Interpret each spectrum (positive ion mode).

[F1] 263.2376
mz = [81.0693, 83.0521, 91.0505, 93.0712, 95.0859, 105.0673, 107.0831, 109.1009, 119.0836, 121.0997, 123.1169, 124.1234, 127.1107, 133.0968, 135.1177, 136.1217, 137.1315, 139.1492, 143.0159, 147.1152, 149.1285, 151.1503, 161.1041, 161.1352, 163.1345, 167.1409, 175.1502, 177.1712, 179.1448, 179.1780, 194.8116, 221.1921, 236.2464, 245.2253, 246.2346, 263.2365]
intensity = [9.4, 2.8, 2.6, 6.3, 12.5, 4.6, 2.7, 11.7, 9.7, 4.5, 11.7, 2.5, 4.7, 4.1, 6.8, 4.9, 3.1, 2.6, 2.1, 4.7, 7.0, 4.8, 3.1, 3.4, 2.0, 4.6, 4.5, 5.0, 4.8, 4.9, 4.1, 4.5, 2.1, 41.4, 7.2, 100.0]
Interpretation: Ion formula C18H31O+; adduct and structure open. This scan alone may not settle the call. Elutes at 7.3 min.

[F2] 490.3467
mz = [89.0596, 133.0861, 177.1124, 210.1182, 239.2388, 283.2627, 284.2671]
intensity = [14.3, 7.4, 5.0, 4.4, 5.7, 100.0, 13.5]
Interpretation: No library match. No confident formula. Fragments with one fitting formula: 89.0596 C4H9O2+. Elutes at 7.3 min.

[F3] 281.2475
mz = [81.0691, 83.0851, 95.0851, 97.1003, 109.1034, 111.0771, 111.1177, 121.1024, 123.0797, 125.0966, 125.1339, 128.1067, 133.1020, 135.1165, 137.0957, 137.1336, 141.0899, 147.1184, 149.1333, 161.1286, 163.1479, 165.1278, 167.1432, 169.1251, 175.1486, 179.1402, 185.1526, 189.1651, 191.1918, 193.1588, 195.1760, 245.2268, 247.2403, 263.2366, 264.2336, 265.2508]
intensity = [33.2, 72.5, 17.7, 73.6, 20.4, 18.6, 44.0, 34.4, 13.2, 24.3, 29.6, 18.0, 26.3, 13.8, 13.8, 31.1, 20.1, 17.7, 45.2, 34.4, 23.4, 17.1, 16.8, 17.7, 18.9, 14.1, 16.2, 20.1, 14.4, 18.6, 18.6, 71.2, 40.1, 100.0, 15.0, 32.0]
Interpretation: Ion formula C18H33O2+; adduct and structure open. This scan alone may not settle the call. Estimated probability 0.98. Elutes at 7.3 min.

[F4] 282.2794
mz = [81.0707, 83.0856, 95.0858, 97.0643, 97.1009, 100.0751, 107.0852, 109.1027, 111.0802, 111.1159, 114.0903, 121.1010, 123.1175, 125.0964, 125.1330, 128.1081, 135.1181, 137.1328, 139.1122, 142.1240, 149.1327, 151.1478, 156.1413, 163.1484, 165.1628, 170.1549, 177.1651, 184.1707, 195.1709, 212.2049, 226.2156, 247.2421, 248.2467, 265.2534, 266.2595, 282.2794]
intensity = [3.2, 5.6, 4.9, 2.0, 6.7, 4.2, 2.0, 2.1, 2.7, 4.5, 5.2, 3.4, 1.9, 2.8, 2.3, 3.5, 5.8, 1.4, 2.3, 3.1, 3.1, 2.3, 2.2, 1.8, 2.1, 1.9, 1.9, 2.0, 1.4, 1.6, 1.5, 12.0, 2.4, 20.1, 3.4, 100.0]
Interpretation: Tentatively the lipid FA 18:1 amide (C18H35NO, [M+H]+). Estimated probability 0.52. Elutes at 7.2 min.

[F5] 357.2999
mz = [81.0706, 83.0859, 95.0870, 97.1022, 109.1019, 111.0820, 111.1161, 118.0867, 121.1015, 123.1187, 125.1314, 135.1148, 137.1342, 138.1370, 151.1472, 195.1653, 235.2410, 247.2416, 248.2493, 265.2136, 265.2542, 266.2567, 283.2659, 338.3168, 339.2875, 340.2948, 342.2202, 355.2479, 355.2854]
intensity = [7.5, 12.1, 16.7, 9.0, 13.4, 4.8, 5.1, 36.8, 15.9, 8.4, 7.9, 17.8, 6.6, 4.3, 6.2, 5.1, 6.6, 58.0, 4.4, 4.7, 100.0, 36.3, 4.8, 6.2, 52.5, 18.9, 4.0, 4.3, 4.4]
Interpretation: Ion formula C21H41O4+; adduct and structure open. This scan alone may not settle the call. Elutes at 7.3 min.

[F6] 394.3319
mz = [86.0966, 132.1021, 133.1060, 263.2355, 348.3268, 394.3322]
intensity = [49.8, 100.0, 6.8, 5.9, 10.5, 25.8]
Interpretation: Tentatively the lipid FA 18:2 amide of leucine (C24H43NO3, [M+H]+). Estimated probability 0.65. Elutes at 7.3 min.

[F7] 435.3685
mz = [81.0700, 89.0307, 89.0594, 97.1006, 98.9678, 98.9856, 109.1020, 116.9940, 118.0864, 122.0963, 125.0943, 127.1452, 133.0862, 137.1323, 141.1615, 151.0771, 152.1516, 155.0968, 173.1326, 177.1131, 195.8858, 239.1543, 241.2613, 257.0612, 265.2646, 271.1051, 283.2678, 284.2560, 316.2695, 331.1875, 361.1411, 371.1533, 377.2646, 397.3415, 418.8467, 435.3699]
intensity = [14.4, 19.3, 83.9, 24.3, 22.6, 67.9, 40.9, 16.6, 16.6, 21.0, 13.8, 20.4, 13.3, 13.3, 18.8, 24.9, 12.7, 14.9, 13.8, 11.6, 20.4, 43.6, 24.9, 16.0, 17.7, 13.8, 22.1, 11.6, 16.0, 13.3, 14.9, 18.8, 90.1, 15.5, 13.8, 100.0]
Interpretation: Ion formula C24H51O6+; adduct and structure open. This scan alone may not settle the call. Elutes at 7.3 min.

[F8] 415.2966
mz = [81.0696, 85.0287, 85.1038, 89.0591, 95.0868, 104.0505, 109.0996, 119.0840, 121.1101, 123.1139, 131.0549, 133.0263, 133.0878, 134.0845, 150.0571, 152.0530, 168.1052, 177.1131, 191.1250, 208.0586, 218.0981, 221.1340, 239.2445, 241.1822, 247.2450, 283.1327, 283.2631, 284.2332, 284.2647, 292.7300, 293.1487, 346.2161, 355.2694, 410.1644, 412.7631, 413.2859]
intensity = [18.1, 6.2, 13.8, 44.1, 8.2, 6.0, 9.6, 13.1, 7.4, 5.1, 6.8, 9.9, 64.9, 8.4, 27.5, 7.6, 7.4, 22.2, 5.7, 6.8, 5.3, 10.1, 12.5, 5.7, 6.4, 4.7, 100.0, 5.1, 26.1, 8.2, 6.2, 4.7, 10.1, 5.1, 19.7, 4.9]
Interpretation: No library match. No confident formula. Fragments with one fitting formula: 85.0287 C4H5O2+, 81.0696 C6H9+. Elutes at 7.4 min.

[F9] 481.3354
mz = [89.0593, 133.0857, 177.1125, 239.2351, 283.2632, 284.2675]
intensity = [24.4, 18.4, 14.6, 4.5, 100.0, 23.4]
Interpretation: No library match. No confident formula. Fragments with one fitting formula: 89.0593 C4H9O2+. Elutes at 7.3 min.

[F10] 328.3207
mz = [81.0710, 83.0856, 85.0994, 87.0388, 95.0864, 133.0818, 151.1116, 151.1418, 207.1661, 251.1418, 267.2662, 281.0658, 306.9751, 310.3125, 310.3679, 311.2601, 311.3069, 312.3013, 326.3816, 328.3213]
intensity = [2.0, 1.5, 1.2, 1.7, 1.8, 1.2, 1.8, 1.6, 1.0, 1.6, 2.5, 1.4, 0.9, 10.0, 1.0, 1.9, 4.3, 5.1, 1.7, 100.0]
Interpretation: Ion formula C20H42NO2+; adduct and structure open. Elutes at 7.4 min.

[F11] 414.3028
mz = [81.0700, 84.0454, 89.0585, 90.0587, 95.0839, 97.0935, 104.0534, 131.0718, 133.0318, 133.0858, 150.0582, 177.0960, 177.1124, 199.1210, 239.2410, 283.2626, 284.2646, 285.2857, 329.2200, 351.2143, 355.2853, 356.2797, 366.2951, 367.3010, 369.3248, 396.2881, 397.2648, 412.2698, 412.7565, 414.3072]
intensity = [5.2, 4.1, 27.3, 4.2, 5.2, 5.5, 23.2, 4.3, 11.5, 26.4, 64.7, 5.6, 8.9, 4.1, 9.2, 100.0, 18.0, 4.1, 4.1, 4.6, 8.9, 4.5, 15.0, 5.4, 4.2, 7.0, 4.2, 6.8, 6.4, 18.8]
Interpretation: Tentatively the lipid FA 18:1 amide of methionine (C23H43NO3S, [M+H]+). This scan alone may not settle the call. Estimated probability 0.69. Elutes at 7.4 min.

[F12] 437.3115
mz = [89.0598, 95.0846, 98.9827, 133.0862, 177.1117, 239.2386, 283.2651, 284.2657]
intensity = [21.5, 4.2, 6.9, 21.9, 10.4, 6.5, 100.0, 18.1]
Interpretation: Best ion formula, uncertain: C22H45O8+. This scan alone may not settle the call. Elutes at 7.4 min.

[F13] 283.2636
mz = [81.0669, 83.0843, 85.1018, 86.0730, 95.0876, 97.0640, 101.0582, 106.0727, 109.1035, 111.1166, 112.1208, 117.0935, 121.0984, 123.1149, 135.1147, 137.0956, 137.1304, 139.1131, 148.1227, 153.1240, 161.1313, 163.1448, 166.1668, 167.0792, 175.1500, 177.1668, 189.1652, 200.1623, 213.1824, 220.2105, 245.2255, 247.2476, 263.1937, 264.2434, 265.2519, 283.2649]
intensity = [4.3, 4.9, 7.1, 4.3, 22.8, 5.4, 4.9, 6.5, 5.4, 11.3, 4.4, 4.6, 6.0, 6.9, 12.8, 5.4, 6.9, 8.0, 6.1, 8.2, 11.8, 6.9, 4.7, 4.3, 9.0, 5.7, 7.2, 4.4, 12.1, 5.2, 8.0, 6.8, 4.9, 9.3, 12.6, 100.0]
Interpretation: Best ion formula, uncertain: C18H35O2+. Elutes at 7.3 min.

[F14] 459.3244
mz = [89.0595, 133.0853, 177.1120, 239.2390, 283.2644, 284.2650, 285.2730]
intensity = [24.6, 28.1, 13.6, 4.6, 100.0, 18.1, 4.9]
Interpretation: Best ion formula, uncertain: C30H44NaO2+. This ion alone may not settle the call. Elutes at 7.4 min.

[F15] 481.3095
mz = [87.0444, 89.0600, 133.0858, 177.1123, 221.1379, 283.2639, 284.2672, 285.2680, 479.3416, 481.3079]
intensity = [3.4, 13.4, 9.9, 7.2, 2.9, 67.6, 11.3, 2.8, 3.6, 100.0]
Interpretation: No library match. No confident formula. Fragments with one fitting formula: 89.0600 C4H9O2+, 87.0444 C4H7O2+. Elutes at 7.4 min.

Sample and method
Species: Homo sapiens
Acquired on: maXis impact HD
Preparation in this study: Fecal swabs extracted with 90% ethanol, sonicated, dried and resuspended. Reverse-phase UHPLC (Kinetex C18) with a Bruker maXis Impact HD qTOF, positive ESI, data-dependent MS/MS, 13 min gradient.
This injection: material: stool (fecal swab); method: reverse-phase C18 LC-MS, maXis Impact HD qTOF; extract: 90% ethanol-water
Data set: American Gut Phase 1 - Metabolomics
